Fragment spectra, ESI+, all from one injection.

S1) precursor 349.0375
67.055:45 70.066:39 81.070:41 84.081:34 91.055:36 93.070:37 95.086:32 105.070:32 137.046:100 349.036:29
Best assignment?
[M+K]+ of C12H14N4O4S, probably Sulfadimethoxine, COc1cc(NS(=O)(=O)c2ccc(N)cc2)nc(OC)n1. This scan alone may not settle the call. Confidence 0.74. Elutes at 2.5 min.
Peak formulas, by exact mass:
  67.055: C5H7+
  70.066: C4H8N+
  81.070: C6H9+
  84.081: C5H10N+
  91.055: C7H7+
  93.070: C7H9+
  95.086: C7H11+
  105.070: C8H9+
  137.046: C5H5N4O+
  349.036: precursor
Chance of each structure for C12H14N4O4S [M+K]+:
  Sulfadimethoxine, COc1cc(NS(=O)(=O)c2ccc(N)cc2)nc(OC)n1 (74%)
  not listed (26%)

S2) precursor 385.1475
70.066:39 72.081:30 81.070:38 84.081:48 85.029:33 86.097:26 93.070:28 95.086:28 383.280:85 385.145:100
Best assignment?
Small ions: 95.086 C7H11+, 93.070 C7H9+, 86.097 C5H12N+, 85.029 C4H5O2+, 84.081 C5H10N+, 81.070 C6H9+, 72.081 C4H10N+, 70.066 C4H8N+. Often a marker: 86.097 (leucine or isoleucine immonium), 84.081 (lysine or pipecolate immonium), 70.066 (proline immonium); isomers are possible. Elutes at 2.5 min.

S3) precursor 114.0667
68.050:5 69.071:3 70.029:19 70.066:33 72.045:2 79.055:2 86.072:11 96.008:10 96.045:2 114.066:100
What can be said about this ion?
Ion C4H8N3O+, likely [M+H]+ of C4H7N3O; structure open. Elutes at 2.5 min.

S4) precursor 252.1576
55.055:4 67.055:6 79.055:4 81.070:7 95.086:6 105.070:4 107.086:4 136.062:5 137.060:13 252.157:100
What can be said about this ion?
Ion formula probably C12H23NNaO3+. This ion alone may not settle the call. Confidence 0.90. Elutes at 2.6 min.
Peak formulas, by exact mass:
  55.055: C4H7+
  67.055: C5H7+
  79.055: C6H7+
  81.070: C6H9+
  95.086: C7H11+
  105.070: C8H9+
  107.086: C8H11+
  137.060: C8H9O2+
  252.157: precursor

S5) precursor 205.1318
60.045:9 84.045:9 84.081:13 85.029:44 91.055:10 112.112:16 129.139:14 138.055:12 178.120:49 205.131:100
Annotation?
Ion formula probably C10H18N2NaO+. This scan alone may not settle the call. Confidence 0.89. Elutes at 2.6 min.
Peak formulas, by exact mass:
  60.045: C2H6NO+
  84.045: C4H6NO+
  84.081: C5H10N+
  91.055: C7H7+
  112.112: C7H14N+ (loss of C3H4NNaO)
  129.139: C7H17N2+ (loss of C3HNaO)
  178.120: C9H17NNaO+ (loss of HCN)
  205.131: precursor

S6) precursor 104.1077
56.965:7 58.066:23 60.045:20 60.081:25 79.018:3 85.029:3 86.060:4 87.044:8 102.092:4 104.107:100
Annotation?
Ion formula probably C5H14NO+. Confidence 0.83. Elutes at 2.6 min.
Peak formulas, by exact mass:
  58.066: C3H8N+ (loss of C2H6O)
  60.045: C2H6NO+ (loss of C3H8)
  60.081: C3H10N+ (loss of C2H4O)
  104.107: precursor

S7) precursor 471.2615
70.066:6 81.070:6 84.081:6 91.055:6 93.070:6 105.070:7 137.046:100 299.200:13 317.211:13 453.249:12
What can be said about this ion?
Formula candidates: C25H35N4O5+ 0.23; C28H36N2NaO3+ 0.11. Small ions: 105.070 C8H9+, 93.070 C7H9+, 91.055 C7H7+, 84.081 C5H10N+, 81.070 C6H9+, 70.066 C4H8N+. Elutes at 2.6 min.

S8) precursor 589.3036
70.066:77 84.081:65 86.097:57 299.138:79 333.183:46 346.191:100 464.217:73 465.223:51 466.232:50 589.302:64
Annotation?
Ion C33H41N4O6+, likely [M+H]+ of C33H40N4O6; structure open. This scan alone may not settle the call. Confidence 0.77. Elutes at 2.6 min.
Peak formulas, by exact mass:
  70.066: C4H8N+
  84.081: C5H10N+
  86.097: C5H12N+
  299.138: C17H19N2O3+
  333.183: C18H25N2O4+
  346.191: C22H24N3O+
  464.217: C26H30N3O5+
  589.302: precursor

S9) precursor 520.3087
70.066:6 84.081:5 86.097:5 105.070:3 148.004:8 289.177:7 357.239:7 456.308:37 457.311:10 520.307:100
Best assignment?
Ion formula probably C27H47NNaO5S+. This scan alone may not settle the call. Confidence 0.72. Elutes at 2.6 min.
Peak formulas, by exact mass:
  70.066: C4H8N+
  84.081: C5H10N+
  86.097: C5H12N+
  105.070: C8H9+
  289.177: C16H26NaO3+
  456.308: C26H43NNaO4+ (loss of CH4OS)
  520.307: precursor

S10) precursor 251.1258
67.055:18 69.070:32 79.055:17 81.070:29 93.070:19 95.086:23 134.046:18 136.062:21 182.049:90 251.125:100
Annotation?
Small ions: 136.062 C5H6N5+, 95.086 C7H11+, 93.070 C7H9+, 81.070 C6H9+, 79.055 C6H7+, 69.070 C5H9+, 67.055 C5H7+. Often a marker: 136.062 (protonated adenine); isomers are possible. Elutes at 2.6 min.

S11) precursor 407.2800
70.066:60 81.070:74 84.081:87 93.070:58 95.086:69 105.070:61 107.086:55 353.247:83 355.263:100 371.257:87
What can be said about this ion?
Small ions: 107.086 C8H11+, 105.070 C8H9+, 95.086 C7H11+, 93.070 C7H9+, 84.081 C5H10N+, 81.070 C6H9+, 70.066 C4H8N+. Often a marker: 84.081 (lysine or pipecolate immonium), 70.066 (proline immonium); isomers are possible. Elutes at 2.6 min.

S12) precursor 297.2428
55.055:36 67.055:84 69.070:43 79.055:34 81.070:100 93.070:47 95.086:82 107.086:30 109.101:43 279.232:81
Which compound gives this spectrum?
Small ions: 109.101 C8H13+, 107.086 C8H11+, 95.086 C7H11+, 93.070 C7H9+, 81.070 C6H9+, 79.055 C6H7+, 69.070 C5H9+, 67.055 C5H7+, 55.055 C4H7+. Elutes at 2.6 min.

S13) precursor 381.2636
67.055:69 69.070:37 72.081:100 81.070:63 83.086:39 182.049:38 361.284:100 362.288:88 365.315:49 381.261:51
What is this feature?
Small ions: 83.086 C6H11+, 81.070 C6H9+, 72.081 C4H10N+, 69.070 C5H9+, 67.055 C5H7+. Elutes at 2.6 min.

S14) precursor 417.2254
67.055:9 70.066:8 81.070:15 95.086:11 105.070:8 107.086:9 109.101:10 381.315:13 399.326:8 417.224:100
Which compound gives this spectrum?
Small ions: 109.101 C8H13+, 107.086 C8H11+, 105.070 C8H9+, 95.086 C7H11+, 81.070 C6H9+, 70.066 C4H8N+, 67.055 C5H7+. Often a marker: 70.066 (proline immonium); isomers are possible. Elutes at 2.6 min.

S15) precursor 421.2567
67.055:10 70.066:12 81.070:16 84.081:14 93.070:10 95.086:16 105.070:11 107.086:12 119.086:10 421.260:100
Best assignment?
Small ions: 119.086 C9H11+, 107.086 C8H11+, 105.070 C8H9+, 95.086 C7H11+, 93.070 C7H9+, 84.081 C5H10N+, 81.070 C6H9+, 70.066 C4H8N+, 67.055 C5H7+. Often a marker: 84.081 (lysine or pipecolate immonium), 70.066 (proline immonium); isomers are possible. Elutes at 2.6 min.

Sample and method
Mass spectrometer: Q Exactive Plus
Run type: pooled QC
Method: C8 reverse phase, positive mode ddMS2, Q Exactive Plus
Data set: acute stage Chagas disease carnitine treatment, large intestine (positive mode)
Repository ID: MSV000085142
